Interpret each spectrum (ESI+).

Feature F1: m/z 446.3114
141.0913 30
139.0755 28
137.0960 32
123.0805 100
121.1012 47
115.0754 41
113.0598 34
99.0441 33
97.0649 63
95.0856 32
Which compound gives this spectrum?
Candidate ion formulas, none certain: C23H44NO7+ 0.86. Under C23H44NO7+: main product ions: 141.0913 C8H13O2+, 139.0755 C8H11O2+, 115.0754 C6H11O2+, 113.0598 C6H9O2+, 99.0441 C5H7O2+, 97.0649 C6H9O+, 95.0856 C7H11+. Retention time: 423 s.

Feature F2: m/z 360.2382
137.0963 29
127.0753 27 C7H11O2+
123.0805 83
121.1012 44
113.0598 59 C6H9O2+
111.0805 38 C7H11O+
109.1013 29 C8H13+
99.0441 100 C5H7O2+
97.0649 73 C6H9O+
95.0855 33 C7H11+
Identity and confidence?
C18H34NO6+; most likely C18H30O6 as [M+NH4]+. No structure assigned. Confidence 0.88. Retention time: 424 s.

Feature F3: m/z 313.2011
313.2017 19 C17H29O5+ precursor
281.1750 39 C16H25O4+ (loss of CH4O)
249.1488 100 C15H21O3+ (loss of C2H8O2)
231.1382 33 C15H19O2+ (loss of C2H10O3)
213.1277 30 C15H17O+ (loss of C2H12O4)
207.1381 50 C13H19O2+ (loss of C4H10O3)
193.0861 51
189.1275 18
151.0756 72 C9H11O2+ (loss of C8H18O3)
115.0755 19 C6H11O2+ (loss of C11H18O3)
Which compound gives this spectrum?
C17H29O5+; most likely C17H28O5 as [M+H]+. No structure assigned. Confidence 0.83. Retention time: 426 s.
Possible structures for C17H28O5 [M+H]+ (probability): 0.11 Arteether, CCOC1OC2OC3(C)CCC4C(C)CCC(C1C)C24OO3; 0.10 methyl 9-(2-methoxy-3,4-dimethyl-5-oxofuran-2-yl)nonanoate, COC(=O)CCCCCCCCC1(OC)OC(=O)C(C)=C1C; 0.79 other

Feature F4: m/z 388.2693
325.2015 46 C18H29O5+ (loss of C2H9NO)
267.1594 100
169.0861 53 C9H13O3+
139.1119 26 C9H15O+
123.0805 67
121.1013 46
113.0598 18 C6H9O2+
109.0650 22 C7H9O+
99.0441 16 C5H7O2+
97.0649 26 C6H9O+
Identity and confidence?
C20H38NO6+; most likely C20H34O6 as [M+NH4]+. No structure assigned. This scan alone may not settle the call. Confidence 0.82. Retention time: 430 s.

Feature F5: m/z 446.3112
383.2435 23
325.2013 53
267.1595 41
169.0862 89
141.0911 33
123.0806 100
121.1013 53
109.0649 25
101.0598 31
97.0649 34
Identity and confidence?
By mass alone: 169.0862 C9H13O3+, 141.0911 C8H13O2+, 109.0649 C7H9O+, 101.0598 C5H9O2+, 97.0649 C6H9O+. Candidate ion formulas, none certain: C23H44NO7+ 0.49. Retention time: 434 s.

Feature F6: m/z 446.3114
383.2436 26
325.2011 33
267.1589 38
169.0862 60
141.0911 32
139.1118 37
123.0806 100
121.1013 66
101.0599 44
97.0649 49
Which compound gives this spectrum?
Candidate ion formulas, none certain: C23H44NO7+ 0.73. Under C23H44NO7+: fragment formulas: 383.2436 C21H35O6+, 169.0862 C9H13O3+, 141.0911 C8H13O2+, 139.1118 C9H15O+, 101.0599 C5H9O2+, 97.0649 C6H9O+. Retention time: 439 s.

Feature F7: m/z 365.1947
365.1935 100 C18H30NaO6+ precursor
133.1010 13
131.0705 16 C6H11O3+
123.0805 28
121.1012 16
119.0857 21 C9H11+
109.0648 17 C7H9O+
99.0442 29 C5H7O2+
97.0649 14 C6H9O+
93.0699 14 C7H9+
What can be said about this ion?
C18H30NaO6+; most likely C18H30O6 as [M+Na]+. No structure assigned. Confidence 0.75. Retention time: 442 s.

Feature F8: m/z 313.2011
313.2030 25 C17H29O5+ precursor
295.1916 16 C17H27O4+ (loss of H2O)
281.1749 24 C16H25O4+ (loss of CH4O)
249.1486 100 C15H21O3+ (loss of C2H8O2)
231.1382 20 C15H19O2+ (loss of C2H10O3)
207.1380 26 C13H19O2+ (loss of C4H10O3)
193.0862 50
151.0756 39 C9H11O2+ (loss of C8H18O3)
123.0787 21
115.0737 16
Which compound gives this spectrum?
C17H29O5+; most likely C17H28O5 as [M+H]+. No structure assigned. Confidence 0.82. Retention time: 445 s.
Possible structures for C17H28O5 [M+H]+ (probability): 0.11 Arteether, CCOC1OC2OC3(C)CCC4C(C)CCC(C1C)C24OO3; 0.10 methyl 9-(2-methoxy-3,4-dimethyl-5-oxofuran-2-yl)nonanoate, COC(=O)CCCCCCCCC1(OC)OC(=O)C(C)=C1C; 0.79 other

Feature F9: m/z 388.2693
325.2012 62 C18H29O5+ (loss of C2H9NO)
267.1593 100
169.0862 31 C9H13O3+
163.1118 14 C11H15O+
139.1118 37 C9H15O+
123.0805 60
121.1012 60
115.0754 19 C6H11O2+
109.0649 18 C7H9O+
97.0649 23 C6H9O+
Identity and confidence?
C20H38NO6+; most likely C20H34O6 as [M+NH4]+. No structure assigned. This scan alone may not settle the call. Confidence 0.81. Retention time: 446 s.

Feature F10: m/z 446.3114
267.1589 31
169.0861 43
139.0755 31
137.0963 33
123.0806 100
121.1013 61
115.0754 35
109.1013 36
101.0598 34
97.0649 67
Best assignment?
Candidate ion formulas, none certain: C23H44NO7+ 0.79. Under C23H44NO7+: main product ions: 169.0861 C9H13O3+, 139.0755 C8H11O2+, 115.0754 C6H11O2+, 109.1013 C8H13+, 101.0598 C5H9O2+, 97.0649 C6H9O+. Retention time: 446 s.

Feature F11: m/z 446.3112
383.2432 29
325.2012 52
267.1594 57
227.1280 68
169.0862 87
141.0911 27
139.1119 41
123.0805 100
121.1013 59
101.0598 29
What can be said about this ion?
By mass alone: 169.0862 C9H13O3+, 141.0911 C8H13O2+, 139.1119 C9H15O+, 101.0598 C5H9O2+. Candidate ion formulas, none certain: C23H44NO7+ 0.42. Retention time: 452 s.

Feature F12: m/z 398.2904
271.1693 68
203.1433 50 C14H19O+ (loss of C8H21NO4)
183.1018 25 C10H15O3+
149.0963 27 C10H13O+
124.0838 36
123.0805 99
121.1012 31
109.1013 26 C8H13+
109.0649 27 C7H9O+
101.0598 100 C5H9O2+
Best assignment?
C22H40NO5+; most likely C22H36O5 as [M+NH4]+. No structure assigned. Confidence 0.88. Retention time: 453 s.

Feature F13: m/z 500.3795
483.3526 8 C24H51O9+ (loss of NH3)
233.1749 16 C12H25O4+
175.1330 43 C9H19O3+
133.0860 6
123.0804 12
117.0911 100 C6H13O2+
115.0755 11 C6H11O2+
99.0806 5 C6H11O+
97.0648 6 C6H9O+
89.0597 6 C4H9O2+ (*COC(C)CO)
Annotation?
[M+NH4]+ of C24H50O9, probably PPG (8), CC(O)COC(C)COC(C)COC(C)COC(C)COC(C)COC(C)COC(C)CO. Likely class: Organooxygen compounds. Confidence 0.74. Retention time: 455 s.
Possible structures for C24H50O9 [M+NH4]+ (probability): 0.74 PPG (8), CC(O)COC(C)COC(C)COC(C)COC(C)COC(C)COC(C)COC(C)CO; 0.05 OCCCOCCCOCCCOCCCOCCCOCCCOCCCOCCCO; 0.04 CC(O)COC(C)COC(C)COC(C)COCC(C)OCC(C)OCC(C)OCC(C)O; 0.17 other

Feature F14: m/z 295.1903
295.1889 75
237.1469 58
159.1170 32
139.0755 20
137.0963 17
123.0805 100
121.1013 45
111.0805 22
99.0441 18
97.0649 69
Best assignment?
By mass alone: 159.1170 C12H15+, 139.0755 C8H11O2+, 111.0805 C7H11O+, 99.0441 C5H7O2+, 97.0649 C6H9O+. Retention time: 462 s.

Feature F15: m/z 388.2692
325.2013 21 C18H29O5+ (loss of C2H9NO)
267.1589 21
155.1067 22 C9H15O2+
137.0964 22
124.0838 26
123.0805 100
121.1013 45
115.0755 50 C6H11O2+
109.1012 26 C8H13+
97.0649 42 C6H9O+
Annotation?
C20H38NO6+; most likely C20H34O6 as [M+NH4]+. No structure assigned. This scan alone may not settle the call. Confidence 0.85. Retention time: 462 s.

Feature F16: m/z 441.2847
441.2850 6 C24H41O7+ precursor
267.1595 9 C15H23O4+ (loss of C9H18O3)
181.1222 5 C11H17O2+
169.0862 26 C9H13O3+
141.0911 11 C8H13O2+
127.0754 5 C7H11O2+
123.0805 100
121.1013 21
109.0650 9 C7H9O+
101.0598 27 C5H9O2+
What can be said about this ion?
C24H41O7+; most likely C24H40O7 as [M+H]+. No structure assigned. Confidence 0.85. Retention time: 468 s.

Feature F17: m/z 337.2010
337.1999 100 C19H29O5+ precursor
275.1985 25
235.1331 42 C14H19O3+ (loss of C5H10O2)
207.1387 18 C13H19O2+ (loss of C6H10O3)
151.0757 24 C9H11O2+ (loss of C10H18O3)
123.0806 84
121.1013 26
109.1012 21 C8H13+
107.0858 17 C8H11+
95.0857 21 C7H11+
Best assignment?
Composition C19H29O5+; not identified further. This scan alone may not settle the call. Confidence 0.98. Retention time: 474 s.

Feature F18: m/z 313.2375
183.1169 4
181.1224 7 C11H17O2+ (loss of C7H16O2)
161.1327 4 C12H17+ (loss of C6H16O4)
157.1225 30 C9H17O2+ (loss of C9H16O2)
141.0911 8 C8H13O2+ (loss of C10H20O2)
139.1118 32 C9H15O+ (loss of C9H18O3)
123.0805 100
121.1013 62
101.0598 74 C5H9O2+
99.0805 8 C6H11O+
Annotation?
Ion formula probably C18H33O4+. Confidence 0.79. Retention time: 475 s.

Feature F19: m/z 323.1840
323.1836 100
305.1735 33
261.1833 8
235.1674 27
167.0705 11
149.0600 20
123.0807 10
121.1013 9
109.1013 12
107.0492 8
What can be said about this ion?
Precursor loses H2O to 305.1735. By mass alone: 167.0705 C9H11O3+, 109.1013 C8H13+, 107.0492 C7H7O+. Candidate ion formulas, none certain: C16H28NaO5+ 0.20. Retention time: 475 s.

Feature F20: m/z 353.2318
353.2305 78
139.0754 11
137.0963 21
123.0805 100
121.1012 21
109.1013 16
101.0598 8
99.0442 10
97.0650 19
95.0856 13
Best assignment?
Candidate ion formulas, none certain: C20H33O5+ 0.88. Under C20H33O5+: fragments: 139.0754 C8H11O2+, 109.1013 C8H13+, 101.0598 C5H9O2+, 99.0442 C5H7O2+, 97.0650 C6H9O+, 95.0856 C7H11+. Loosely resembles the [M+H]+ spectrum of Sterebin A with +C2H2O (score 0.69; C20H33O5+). Retention time: 476 s.

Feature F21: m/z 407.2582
407.2562 100 C27H35O3+ precursor
171.1170 14 C13H15+
159.1171 14 C12H15+
157.1014 17 C12H13+
151.0756 14 C9H11O2+
145.1013 20 C11H13+
123.0806 17
119.0857 15 C9H11+
105.0700 15 C8H9+
95.0493 20 C6H7O+
Best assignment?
Ion formula probably C27H35O3+. Confidence 0.84. Retention time: 479 s.

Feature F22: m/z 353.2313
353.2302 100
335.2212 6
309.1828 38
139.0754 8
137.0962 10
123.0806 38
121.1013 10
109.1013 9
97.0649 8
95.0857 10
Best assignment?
Precursor loses H2O to 335.2212. By mass alone: 139.0754 C8H11O2+, 109.1013 C8H13+, 97.0649 C6H9O+, 95.0857 C7H11+. Retention time: 485 s.

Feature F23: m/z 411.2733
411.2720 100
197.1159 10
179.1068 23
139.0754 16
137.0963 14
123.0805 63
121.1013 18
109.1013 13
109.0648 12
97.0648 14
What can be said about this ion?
Candidate ion formulas, none certain: C23H39O6+ 0.56. Under C23H39O6+: main product ions: 179.1068 C11H15O2+, 139.0754 C8H11O2+, 109.1013 C8H13+, 109.0648 C7H9O+, 97.0648 C6H9O+. Retention time: 494 s.

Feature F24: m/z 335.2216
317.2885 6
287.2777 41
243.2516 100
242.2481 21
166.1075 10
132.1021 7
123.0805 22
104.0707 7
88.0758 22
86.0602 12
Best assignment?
Composition C20H31O4+; not identified further. This scan alone may not settle the call. Retention time: 495 s.

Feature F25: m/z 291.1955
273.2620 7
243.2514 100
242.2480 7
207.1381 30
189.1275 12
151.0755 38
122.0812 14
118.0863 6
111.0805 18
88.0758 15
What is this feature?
C18H27O3+; most likely C18H26O3 as [M+H]+. No structure assigned. Retention time: 497 s.

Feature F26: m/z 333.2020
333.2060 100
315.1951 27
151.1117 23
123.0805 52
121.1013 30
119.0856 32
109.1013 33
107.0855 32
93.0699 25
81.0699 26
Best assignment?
By mass alone: 151.1117 C10H15O+, 119.0856 C9H11+, 109.1013 C8H13+, 107.0855 C8H11+, 93.0699 C7H9+, 81.0699 C6H9+. Retention time: 498 s.

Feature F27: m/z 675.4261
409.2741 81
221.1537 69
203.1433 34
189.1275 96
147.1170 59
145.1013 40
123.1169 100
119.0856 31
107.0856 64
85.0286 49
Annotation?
Candidate ion formulas, none certain: C42H59O7+ 0.80. Top candidate: [M+H]+ of C42H58O7. Under C42H59O7+: peaks explained: 409.2741 C27H37O3+, 221.1537 C14H21O2+, 203.1433 C14H19O+, 189.1275 C13H17O+, 147.1170 C11H15+, 145.1013 C11H13+, 123.1169 C9H15+, 119.0856 C9H11+, 107.0856 C8H11+, 85.0286 C4H5O2+. Retention time: 502 s.

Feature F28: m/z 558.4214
233.1753 18 C12H25O4+
184.0731 6
175.1332 45 C9H19O3+
139.0755 6 C8H11O2+
123.0805 19
121.1013 6
117.0911 100 C6H13O2+
115.0755 24 C6H11O2+
99.0804 9 C6H11O+
97.0650 11 C6H9O+
Identity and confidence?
[M+NH4]+ of C27H56O10, probably PPG (9), CC(O)COC(C)COC(C)COC(C)COC(C)COC(C)COC(C)COC(C)COC(C)CO. Confidence 0.79. Retention time: 503 s.
Possible structures for C27H56O10 [M+NH4]+ (probability): 0.79 PPG (9), CC(O)COC(C)COC(C)COC(C)COC(C)COC(C)COC(C)COC(C)COC(C)CO; 0.21 other

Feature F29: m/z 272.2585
272.2585 31 C16H34NO2+ precursor
254.2480 100 C16H32NO+ (loss of H2O)
100.0757 14 C5H10NO+ (loss of C11H24O)
86.0602 5 C4H8NO+ (loss of C12H26O)
Which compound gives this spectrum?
C16H34NO2+; most likely C16H33NO2 as [M+H]+. No structure assigned. Confidence 0.81. Retention time: 504 s.
Possible structures for C16H33NO2 [M+H]+ (probability): 0.11 CCCCCCCCCCCCN1CCOC(O)C1 (in silico); 0.89 other

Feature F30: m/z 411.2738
411.2722 100 C23H39O6+ precursor
353.2305 15
197.1167 11 C11H17O3+
139.0755 9 C8H11O2+
137.0963 10
123.0805 81
121.1014 11
109.1013 9 C8H13+
99.0442 8 C5H7O2+
97.0649 11 C6H9O+
Best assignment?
Ion formula probably C23H39O6+. Confidence 0.61. Retention time: 506 s.

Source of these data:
Sample origin: Pseudo-nitzschia cuspidata
Instrument: Q Exactive
Study design: Cultures of the diatom Pseudo-nitzschia cuspidata treated with jasmonic acid were analysed by LC-MS on a Q Exactive, alongside domoic acid and related standards, blanks and QC runs.
Treatment: jasmonic acid
Method: Q Exactive
Study: 220420 PcuspJA EnvMetabOrbi
